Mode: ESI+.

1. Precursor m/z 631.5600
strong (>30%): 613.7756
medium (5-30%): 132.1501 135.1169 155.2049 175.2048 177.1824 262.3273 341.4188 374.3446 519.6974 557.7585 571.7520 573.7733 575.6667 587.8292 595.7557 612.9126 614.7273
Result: Low-mass fragments fit 135.1169 C10H15+, 132.1501 C6H18N3+. It comes off at 3168 s.

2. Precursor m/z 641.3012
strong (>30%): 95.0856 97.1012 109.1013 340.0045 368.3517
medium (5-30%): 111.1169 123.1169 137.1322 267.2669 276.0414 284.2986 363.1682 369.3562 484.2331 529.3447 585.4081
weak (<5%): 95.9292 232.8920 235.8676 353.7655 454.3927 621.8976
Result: Low-mass fragments fit 137.1322 C10H17+, 123.1169 C9H15+, 111.1169 C8H15+, 109.1013 C8H13+, 97.1012 C7H13+, 95.0856 C7H11+. It comes off at 3224 s.

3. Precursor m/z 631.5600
strong (>30%): 95.0856 [C7H11+] 97.1013 [C7H13+] 109.1012 [C8H13+] 121.1011 [C9H13+]
medium (5-30%): 91.0544 [C7H7+] 93.0698 [C7H9+] 94.0726 96.0891 105.0697 [C8H9+] 107.0857 [C8H11+] 111.1168 [C8H15+] 122.1039 123.1168 [C9H15+] 135.1167 [C10H15+] 137.1321 [C10H17+] 149.1324 [C11H17+] 163.1494 184.0719 205.1932 265.2518 [C18H33O+] 341.3047 [C21H41O3+] 342.3076 343.3106 575.3700 631.5538
weak (<5%): 113.0966 [C7H13O+] 119.0855 [C9H11+] 124.1208 293.2839 [C20H37O+]
Result: Ion formula probably C41H75O4+. It comes off at 3231 s.

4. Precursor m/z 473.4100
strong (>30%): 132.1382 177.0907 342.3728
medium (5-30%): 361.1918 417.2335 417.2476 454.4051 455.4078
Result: Candidate ion formulas, none certain: C30H53N2O2+ 0.63. Top candidate: [M+H]+ of C30H52N2O2. If C30H53N2O2+: assigned ions: 342.3728 C22H48NO+, 177.0907 C11H13O2+, 132.1382 C7H18NO+. It comes off at 3251 s.

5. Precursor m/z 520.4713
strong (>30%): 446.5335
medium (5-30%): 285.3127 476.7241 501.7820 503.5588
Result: Ion formula C33H62NO3+; adduct and structure open. This scan alone may not settle the call. It comes off at 3262 s.

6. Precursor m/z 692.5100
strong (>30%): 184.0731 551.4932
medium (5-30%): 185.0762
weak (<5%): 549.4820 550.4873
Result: Reads as inorganic or metal-containing ion. This scan alone may not settle the call. It comes off at 3224 s.

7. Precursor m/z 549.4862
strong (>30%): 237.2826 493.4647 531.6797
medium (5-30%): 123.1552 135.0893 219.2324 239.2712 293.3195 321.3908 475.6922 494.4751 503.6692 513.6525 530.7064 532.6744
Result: Ion formula C35H65O4+; adduct and structure open. This scan alone may not settle the call. It comes off at 3217 s.

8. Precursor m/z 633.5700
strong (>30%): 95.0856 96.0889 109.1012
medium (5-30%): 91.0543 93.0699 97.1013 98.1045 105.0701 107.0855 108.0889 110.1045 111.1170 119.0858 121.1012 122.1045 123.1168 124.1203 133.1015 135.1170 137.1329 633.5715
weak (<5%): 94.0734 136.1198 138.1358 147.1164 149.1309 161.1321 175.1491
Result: Low-mass fragments fit 137.1329 C10H17+, 135.1170 C10H15+, 133.1015 C10H13+, 123.1168 C9H15+, 121.1012 C9H13+, 119.0858 C9H11+, 111.1170 C8H15+, 109.1012 C8H13+, 107.0855 C8H11+, 105.0701 C8H9+, 97.1013 C7H13+, 95.0856 C7H11+, 93.0699 C7H9+, 91.0543 C7H7+. It comes off at 3260 s.

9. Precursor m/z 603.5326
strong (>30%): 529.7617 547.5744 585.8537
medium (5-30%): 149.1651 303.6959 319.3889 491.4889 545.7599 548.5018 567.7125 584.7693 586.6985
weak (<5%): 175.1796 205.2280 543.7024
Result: Ion formula probably C39H71O4+. It comes off at 3183 s.

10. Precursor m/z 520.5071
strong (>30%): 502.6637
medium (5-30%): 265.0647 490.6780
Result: Ion formula probably C34H66NO2+. Much of the strong signal is not assigned to this ion. It comes off at 3200 s.

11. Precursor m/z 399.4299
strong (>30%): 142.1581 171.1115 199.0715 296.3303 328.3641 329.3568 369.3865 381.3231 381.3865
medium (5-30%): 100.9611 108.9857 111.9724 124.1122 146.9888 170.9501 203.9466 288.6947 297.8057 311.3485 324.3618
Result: Low-mass fragments fit 142.1581 C9H20N+, 124.1122 C8H14N+. It comes off at 3164 s.

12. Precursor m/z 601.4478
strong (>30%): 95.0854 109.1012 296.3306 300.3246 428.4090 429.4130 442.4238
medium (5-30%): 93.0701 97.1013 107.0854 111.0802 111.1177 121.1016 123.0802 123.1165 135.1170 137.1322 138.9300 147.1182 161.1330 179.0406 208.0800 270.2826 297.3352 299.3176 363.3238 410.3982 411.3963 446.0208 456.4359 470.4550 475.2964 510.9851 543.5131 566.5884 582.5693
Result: Low-mass fragments fit 161.1330 C12H17+, 137.1322 C10H17+, 135.1170 C10H15+, 123.1165 C9H15+, 121.1016 C9H13+, 111.1177 C8H15+, 109.1012 C8H13+, 107.0854 C8H11+, 97.1013 C7H13+, 95.0854 C7H11+, 93.0701 C7H9+. It comes off at 3222 s.

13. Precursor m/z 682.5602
strong (>30%): 264.2685 [C18H34N+]
medium (5-30%): 252.2685 [C17H34N+] 282.2791 [C18H36NO+] 504.5139 [C34H66NO+]
Result: Tentatively the lipid HexCer 34:1;O2 (C40H77NO8, [M+H-H2O]+). It comes off at 3196 s.

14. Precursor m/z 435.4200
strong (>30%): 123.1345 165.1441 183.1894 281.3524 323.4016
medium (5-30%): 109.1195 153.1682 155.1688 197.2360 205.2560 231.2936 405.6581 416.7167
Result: Ion formula C29H55O2+; adduct and structure open. This scan alone may not settle the call. Much of the strong signal is not assigned to this ion. It comes off at 3171 s.

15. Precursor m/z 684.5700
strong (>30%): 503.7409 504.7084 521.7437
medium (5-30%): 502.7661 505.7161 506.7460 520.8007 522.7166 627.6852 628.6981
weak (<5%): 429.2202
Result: Ion formula probably C40H76NO7+. What was isolated is the M+2 isotope of that ion. It comes off at 3204 s.

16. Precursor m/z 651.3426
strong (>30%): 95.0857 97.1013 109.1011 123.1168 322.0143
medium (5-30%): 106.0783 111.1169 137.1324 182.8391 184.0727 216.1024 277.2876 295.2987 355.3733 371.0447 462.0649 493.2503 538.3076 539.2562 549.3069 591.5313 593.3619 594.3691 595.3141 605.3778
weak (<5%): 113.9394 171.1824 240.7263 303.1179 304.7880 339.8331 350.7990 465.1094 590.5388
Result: Low-mass fragments fit 137.1324 C10H17+, 123.1168 C9H15+, 111.1169 C8H15+, 109.1011 C8H13+, 97.1013 C7H13+, 95.0857 C7H11+. It comes off at 3155 s.

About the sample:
Species: Homo sapiens
Acquired on: LTQ Orbitrap Velos
Study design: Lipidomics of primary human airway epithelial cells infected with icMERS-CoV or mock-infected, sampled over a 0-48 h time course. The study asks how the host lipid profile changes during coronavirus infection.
Time: 36 h
Material: primary human airway epithelial cells
Treatment: icMERS-CoV infection
Method: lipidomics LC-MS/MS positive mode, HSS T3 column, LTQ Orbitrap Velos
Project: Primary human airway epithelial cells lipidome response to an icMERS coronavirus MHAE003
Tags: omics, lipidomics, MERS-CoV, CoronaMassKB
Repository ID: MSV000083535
